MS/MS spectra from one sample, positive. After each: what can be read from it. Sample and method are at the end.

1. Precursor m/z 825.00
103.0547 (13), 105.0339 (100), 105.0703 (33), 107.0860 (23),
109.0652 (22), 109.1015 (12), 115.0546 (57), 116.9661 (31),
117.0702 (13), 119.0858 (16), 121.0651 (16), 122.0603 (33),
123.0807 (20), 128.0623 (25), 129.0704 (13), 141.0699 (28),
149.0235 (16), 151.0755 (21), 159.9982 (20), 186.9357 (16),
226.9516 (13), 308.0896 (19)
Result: Small ions: 141.0699 C11H9+, 129.0704 C10H9+, 123.0807 C8H11O+, 122.0603 C7H8NO+, 121.0651 C8H9O+, 119.0858 C9H11+, 117.0702 C9H9+, 115.0546 C9H7+, 109.1015 C8H13+, 109.0652 C7H9O+, 107.0860 C8H11+, 105.0703 C8H9+, 103.0547 C8H7+. RT 522 s.

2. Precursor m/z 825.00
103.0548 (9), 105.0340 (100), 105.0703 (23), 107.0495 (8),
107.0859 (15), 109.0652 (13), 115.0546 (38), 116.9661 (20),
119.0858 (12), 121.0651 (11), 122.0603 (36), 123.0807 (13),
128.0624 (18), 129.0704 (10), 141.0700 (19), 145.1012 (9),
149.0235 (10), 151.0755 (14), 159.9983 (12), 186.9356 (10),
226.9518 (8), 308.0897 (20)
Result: Small ions: 145.1012 C11H13+, 141.0700 C11H9+, 129.0704 C10H9+, 123.0807 C8H11O+, 122.0603 C7H8NO+, 121.0651 C8H9O+, 119.0858 C9H11+, 115.0546 C9H7+, 109.0652 C7H9O+, 107.0859 C8H11+, 107.0495 C7H7O+, 105.0703 C8H9+, 103.0548 C8H7+. RT 523 s.

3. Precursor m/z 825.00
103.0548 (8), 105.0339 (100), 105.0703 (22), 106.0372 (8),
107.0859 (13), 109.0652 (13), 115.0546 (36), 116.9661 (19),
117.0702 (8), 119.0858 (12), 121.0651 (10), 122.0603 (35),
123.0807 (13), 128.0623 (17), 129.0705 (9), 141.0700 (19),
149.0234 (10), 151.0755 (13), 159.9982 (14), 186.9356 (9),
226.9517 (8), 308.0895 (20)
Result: Small ions: 141.0700 C11H9+, 129.0705 C10H9+, 123.0807 C8H11O+, 122.0603 C7H8NO+, 121.0651 C8H9O+, 119.0858 C9H11+, 117.0702 C9H9+, 115.0546 C9H7+, 109.0652 C7H9O+, 107.0859 C8H11+, 105.0703 C8H9+, 103.0548 C8H7+. RT 523 s.

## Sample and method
Acquired on: Q Exactive HF
Preparation in this study: Natural product mixture at 5 ug/mL; Q Exactive HF; acquisition modes DDA, DIA (SWATH-like) and AIF.
Material: mixture of natural product standards
Run type: standard
Method: all-ion fragmentation (AIF), Q Exactive HF
Dose: 5 ug/mL
Project: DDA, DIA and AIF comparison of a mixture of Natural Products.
Tags: DDA MS/MS, DIA, AIF, Natural Products
